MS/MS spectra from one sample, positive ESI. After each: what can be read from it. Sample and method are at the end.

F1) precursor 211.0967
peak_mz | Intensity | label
87.047 | 0.035 | 
101.131 | 0.050 | 
101.995 | 0.034 | 
103.986 | 0.044 | 
105.033 | 0.500 | C7H5O+ (C4H10O3 lost)
106.033 | 0.059 | 
109.099 | 0.046 | 
123.049 | 0.050 | 
129.089 | 0.042 | 
139.038 | 0.039 | 
149.059 | 1.000 | C9H9O2+ (C2H6O2 lost)
149.096 | 0.035 | 
150.064 | 0.151 | 
170.054 | 0.044 | 
177.123 | 0.038 | 
193.121 | 0.035 | 
194.855 | 0.036 | 
211.097 | 0.047 | precursor
Assignment: Tentatively 2-(2-Hydroxyethoxy)ethyl benzoate, O=C(OCCOCCO)c1ccccc1 (C11H14O4, [M+H]+). This scan alone may not settle the call. It comes off at 3.3 min.
Chance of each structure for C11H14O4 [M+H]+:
- 0.52 2-(2-Hydroxyethoxy)ethyl benzoate, O=C(OCCOCCO)c1ccccc1
- 0.03 2-(1-hydroxyethoxy)ethyl benzoate, CC(O)OCCOC(=O)c1ccccc1
- 0.45 none of these

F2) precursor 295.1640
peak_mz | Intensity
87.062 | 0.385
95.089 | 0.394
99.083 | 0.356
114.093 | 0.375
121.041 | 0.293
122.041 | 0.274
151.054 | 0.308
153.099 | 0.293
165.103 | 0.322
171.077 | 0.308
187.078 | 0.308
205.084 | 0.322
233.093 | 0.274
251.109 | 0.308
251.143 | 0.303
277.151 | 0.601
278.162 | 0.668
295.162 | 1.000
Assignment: Ion formula probably C13H24N2NaO4+. This scan alone may not settle the call. It comes off at 3.4 min.

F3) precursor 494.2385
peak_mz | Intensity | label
89.059 | 0.157 | C4H9O2+
151.038 | 0.306 | C8H7O3+
175.071 | 0.110 | 
185.079 | 0.139 | C9H13O4+
195.078 | 0.113 | 
197.055 | 0.110 | 
210.126 | 0.137 | C15H16N+
211.075 | 0.171 | C14H11O2+
219.080 | 0.171 | C16H11O+
223.073 | 0.189 | 
237.087 | 0.157 | 
261.127 | 0.110 | C19H17O+
279.137 | 0.230 | 
283.159 | 0.128 | 
297.147 | 1.000 | C19H21O3+ (C6H15NO6 lost)
299.159 | 0.176 | 
313.091 | 0.144 | C14H17O8+ (C11H19NO lost)
325.107 | 0.132 | 
Assignment: Tentatively O=C(CCc1ccc(O)cc1)CC(CCc1ccc(O)cc1)OC1OC(CO)C(O)C(O)C1O or a related isomer (C25H32O9, [M+NH4]+). This scan alone may not settle the call. It comes off at 3.4 min.
Chance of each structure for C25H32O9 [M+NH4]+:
- 0.46 O=C(CCc1ccc(O)cc1)CC(CCc1ccc(O)cc1)OC1OC(CO)C(O)C(O)C1O
- 0.54 none of these

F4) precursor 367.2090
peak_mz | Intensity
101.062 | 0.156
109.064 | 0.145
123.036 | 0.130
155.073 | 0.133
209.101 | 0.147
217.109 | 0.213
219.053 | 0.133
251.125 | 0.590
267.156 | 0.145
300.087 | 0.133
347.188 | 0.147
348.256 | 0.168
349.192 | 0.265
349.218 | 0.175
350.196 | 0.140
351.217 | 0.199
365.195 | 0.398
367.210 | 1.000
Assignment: Ion formula probably C18H32NaO6+. It comes off at 3.4 min.

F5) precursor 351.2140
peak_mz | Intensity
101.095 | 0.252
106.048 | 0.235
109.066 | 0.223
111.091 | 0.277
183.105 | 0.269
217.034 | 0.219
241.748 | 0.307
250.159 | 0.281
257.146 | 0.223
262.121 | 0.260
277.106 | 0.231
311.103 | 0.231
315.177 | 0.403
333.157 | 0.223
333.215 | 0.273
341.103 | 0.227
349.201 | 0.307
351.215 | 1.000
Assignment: Ion formula probably C20H31O5+. This scan alone may not settle the call. Much of the strong signal is not assigned to this ion. It comes off at 3.4 min.

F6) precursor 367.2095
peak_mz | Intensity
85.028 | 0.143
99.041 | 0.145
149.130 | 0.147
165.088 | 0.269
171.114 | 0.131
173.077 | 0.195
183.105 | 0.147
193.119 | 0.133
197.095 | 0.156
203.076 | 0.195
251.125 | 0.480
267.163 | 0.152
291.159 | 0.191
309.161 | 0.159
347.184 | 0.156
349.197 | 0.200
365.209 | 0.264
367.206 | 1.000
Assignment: Ion formula probably C18H32NaO6+. This scan alone may not settle the call. It comes off at 3.5 min.

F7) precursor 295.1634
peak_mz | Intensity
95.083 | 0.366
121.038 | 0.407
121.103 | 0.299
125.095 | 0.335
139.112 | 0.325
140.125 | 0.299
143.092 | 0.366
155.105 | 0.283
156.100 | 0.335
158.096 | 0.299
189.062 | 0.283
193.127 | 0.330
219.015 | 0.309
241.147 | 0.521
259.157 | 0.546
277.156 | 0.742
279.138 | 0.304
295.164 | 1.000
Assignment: Ion formula probably C13H24N2NaO4+. This scan alone may not settle the call. It comes off at 3.5 min.

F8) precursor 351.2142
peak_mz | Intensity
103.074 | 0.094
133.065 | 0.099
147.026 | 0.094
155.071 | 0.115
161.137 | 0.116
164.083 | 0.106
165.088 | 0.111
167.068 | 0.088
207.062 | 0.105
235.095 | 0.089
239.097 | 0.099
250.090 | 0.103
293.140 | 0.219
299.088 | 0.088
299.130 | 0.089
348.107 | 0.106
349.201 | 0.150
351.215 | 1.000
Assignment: Ion formula probably C20H31O5+. This scan alone may not settle the call. It comes off at 3.5 min.

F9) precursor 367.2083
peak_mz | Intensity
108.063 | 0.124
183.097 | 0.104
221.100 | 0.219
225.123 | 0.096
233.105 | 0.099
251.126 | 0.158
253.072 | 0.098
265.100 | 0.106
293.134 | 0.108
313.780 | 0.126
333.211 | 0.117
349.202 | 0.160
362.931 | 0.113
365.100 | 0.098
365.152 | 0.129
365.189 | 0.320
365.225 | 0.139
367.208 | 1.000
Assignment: Ion formula probably C18H32NaO6+. This scan alone may not settle the call. It comes off at 3.5 min.

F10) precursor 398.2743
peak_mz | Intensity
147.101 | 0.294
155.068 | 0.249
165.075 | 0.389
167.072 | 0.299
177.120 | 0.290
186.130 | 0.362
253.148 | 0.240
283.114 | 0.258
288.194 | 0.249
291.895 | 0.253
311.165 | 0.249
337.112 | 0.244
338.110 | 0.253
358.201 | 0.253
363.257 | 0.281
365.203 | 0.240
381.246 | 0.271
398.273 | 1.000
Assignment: Ion formula probably C18H40NO8+. This scan alone may not settle the call. Much of the strong signal is not assigned to this ion. It comes off at 3.5 min.

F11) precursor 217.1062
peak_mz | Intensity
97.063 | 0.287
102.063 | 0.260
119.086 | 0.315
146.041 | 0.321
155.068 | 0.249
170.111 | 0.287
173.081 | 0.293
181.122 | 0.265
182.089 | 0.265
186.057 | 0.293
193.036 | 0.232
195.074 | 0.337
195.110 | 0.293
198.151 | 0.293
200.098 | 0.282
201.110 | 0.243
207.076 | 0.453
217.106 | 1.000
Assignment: Ion formula probably C10H17O5+. This spectrum alone may not be enough to confirm it. Much of the strong signal is not assigned to this ion. It comes off at 3.5 min.

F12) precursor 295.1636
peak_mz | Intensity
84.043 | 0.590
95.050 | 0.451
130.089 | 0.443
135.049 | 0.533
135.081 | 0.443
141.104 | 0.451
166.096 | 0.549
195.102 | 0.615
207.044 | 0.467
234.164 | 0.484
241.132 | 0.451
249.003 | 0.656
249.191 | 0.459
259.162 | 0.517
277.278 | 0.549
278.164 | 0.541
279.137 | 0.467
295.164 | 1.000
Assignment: Ion formula probably C15H23N2O4+. This scan alone may not settle the call. Much of the strong signal is not assigned to this ion. It comes off at 3.5 min.

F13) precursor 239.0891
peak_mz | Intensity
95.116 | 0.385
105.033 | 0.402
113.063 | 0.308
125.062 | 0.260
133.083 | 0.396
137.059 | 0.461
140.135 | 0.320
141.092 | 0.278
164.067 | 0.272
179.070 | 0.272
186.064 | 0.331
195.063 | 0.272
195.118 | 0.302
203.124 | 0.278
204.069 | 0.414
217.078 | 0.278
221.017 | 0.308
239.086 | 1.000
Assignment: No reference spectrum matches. Formula: undetermined. By mass alone: 141.092 C8H13O2+. It comes off at 3.5 min.

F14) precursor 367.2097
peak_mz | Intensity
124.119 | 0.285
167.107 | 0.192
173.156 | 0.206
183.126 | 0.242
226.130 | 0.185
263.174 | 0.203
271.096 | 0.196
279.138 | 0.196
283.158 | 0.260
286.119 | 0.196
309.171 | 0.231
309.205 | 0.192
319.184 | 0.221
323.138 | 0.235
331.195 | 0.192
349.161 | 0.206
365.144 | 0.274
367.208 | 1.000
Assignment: Ion formula probably C18H32NaO6+. This scan alone may not settle the call. Much of the strong signal is not assigned to this ion. It comes off at 3.5 min.

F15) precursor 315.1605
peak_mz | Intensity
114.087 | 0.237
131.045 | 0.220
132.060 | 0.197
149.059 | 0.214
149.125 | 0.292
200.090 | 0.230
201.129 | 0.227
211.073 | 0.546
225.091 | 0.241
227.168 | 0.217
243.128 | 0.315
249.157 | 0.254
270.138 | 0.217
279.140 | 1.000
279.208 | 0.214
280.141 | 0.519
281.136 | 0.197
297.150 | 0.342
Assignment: Ion formula probably C19H23O4+. Much of the strong signal is not assigned to this ion. It comes off at 3.5 min.

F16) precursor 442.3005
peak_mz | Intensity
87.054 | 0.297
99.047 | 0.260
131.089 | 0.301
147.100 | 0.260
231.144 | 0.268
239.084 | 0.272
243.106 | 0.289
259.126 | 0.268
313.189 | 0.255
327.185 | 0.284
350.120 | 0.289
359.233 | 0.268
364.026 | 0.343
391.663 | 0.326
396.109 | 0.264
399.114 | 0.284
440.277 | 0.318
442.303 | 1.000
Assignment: Ion formula probably C20H44NO9+. This scan alone may not settle the call. Much of the strong signal is not assigned to this ion. It comes off at 3.6 min.

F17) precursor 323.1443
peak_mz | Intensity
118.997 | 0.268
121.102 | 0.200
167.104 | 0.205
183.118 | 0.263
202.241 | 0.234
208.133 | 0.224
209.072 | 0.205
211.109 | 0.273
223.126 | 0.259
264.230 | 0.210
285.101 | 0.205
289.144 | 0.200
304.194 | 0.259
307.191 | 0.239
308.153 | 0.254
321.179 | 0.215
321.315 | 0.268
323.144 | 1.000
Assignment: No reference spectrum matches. Formula: undetermined. By mass alone: 121.102 C9H13+. It comes off at 3.6 min.

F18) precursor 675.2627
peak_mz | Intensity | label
125.060 | 0.075 | C7H9O2+
137.062 | 0.105 | 
151.039 | 1.000 | C8H7O3+
152.041 | 0.153 | 
169.049 | 0.206 | C8H9O4+
181.050 | 0.206 | C9H9O4+
304.115 | 0.061 | 
312.798 | 0.079 | 
313.091 | 0.728 | C14H17O8+
314.103 | 0.164 | 
315.094 | 0.086 | 
328.158 | 0.081 | 
343.094 | 0.086 | C22H15O4+
345.165 | 0.067 | C27H21+
356.156 | 0.075 | 
367.223 | 0.062 | 
562.757 | 0.068 | 
657.354 | 0.066 | 
Assignment: Ion formula probably C34H43O14+. It comes off at 3.6 min.
Chance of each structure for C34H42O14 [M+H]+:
- 0.29 COc1cc(CC(CO)C(CO)Cc2ccc(OC3OC(COC(=O)c4ccc(O)c(OC)c4)C(O)C(O)C3O)c(OC)c2)ccc1O
- 0.71 none of these

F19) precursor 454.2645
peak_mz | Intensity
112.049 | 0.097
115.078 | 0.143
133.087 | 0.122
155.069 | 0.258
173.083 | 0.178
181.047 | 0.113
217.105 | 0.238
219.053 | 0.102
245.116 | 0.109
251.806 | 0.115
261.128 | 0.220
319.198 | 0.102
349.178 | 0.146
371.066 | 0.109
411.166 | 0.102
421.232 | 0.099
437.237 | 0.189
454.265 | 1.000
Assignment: Composition C20H40NO10+; not identified further. This scan alone may not settle the call. It comes off at 3.6 min.

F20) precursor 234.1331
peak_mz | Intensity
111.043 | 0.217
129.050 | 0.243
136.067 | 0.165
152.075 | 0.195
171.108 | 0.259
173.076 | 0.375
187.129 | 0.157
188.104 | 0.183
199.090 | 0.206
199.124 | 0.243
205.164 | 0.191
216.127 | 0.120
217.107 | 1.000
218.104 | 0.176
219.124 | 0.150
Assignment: Composition C10H20NO5+; not identified further. It comes off at 3.7 min.

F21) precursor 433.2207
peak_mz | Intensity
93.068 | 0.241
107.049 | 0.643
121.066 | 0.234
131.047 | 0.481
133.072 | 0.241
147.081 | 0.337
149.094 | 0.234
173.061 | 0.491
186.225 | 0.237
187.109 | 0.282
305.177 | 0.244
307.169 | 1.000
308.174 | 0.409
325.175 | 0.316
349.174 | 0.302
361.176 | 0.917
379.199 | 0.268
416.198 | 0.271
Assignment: Composition C24H33O7+; not identified further. This scan alone may not settle the call. Much of the strong signal is not assigned to this ion. It comes off at 3.7 min.

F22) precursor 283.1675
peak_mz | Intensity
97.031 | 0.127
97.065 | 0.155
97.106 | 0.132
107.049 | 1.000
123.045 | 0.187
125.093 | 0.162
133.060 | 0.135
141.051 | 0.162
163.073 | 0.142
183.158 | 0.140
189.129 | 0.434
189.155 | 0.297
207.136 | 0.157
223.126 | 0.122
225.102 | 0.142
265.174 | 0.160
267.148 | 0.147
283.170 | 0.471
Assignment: Composition C19H23O2+; not identified further. This scan alone may not settle the call. It comes off at 3.7 min.

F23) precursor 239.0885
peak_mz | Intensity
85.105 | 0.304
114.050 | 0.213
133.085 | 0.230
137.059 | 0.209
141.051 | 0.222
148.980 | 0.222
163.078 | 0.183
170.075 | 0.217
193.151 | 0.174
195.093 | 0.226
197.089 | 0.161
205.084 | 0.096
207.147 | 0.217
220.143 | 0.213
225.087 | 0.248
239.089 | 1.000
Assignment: Composition C10H16NaO5+; not identified further. This ion alone may not settle the call. Much of the strong signal is not assigned to this ion. It comes off at 3.7 min.

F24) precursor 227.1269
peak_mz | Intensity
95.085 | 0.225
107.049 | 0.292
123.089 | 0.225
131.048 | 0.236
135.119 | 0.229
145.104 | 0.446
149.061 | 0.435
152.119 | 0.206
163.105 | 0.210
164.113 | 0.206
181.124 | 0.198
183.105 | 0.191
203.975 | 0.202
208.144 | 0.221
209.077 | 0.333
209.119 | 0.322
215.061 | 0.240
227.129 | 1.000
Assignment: Ion formula probably C12H19O4+. It comes off at 3.7 min.

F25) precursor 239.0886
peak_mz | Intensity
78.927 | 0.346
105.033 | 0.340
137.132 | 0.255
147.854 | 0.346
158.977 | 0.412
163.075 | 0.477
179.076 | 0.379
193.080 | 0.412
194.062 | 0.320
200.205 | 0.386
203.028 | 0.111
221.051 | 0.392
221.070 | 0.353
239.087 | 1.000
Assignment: Ion formula probably C10H16NaO5+. This ion alone may not settle the call. Much of the strong signal is not assigned to this ion. It comes off at 3.8 min.

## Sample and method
Study organism: Homo sapiens
MS platform: maXis
Preparation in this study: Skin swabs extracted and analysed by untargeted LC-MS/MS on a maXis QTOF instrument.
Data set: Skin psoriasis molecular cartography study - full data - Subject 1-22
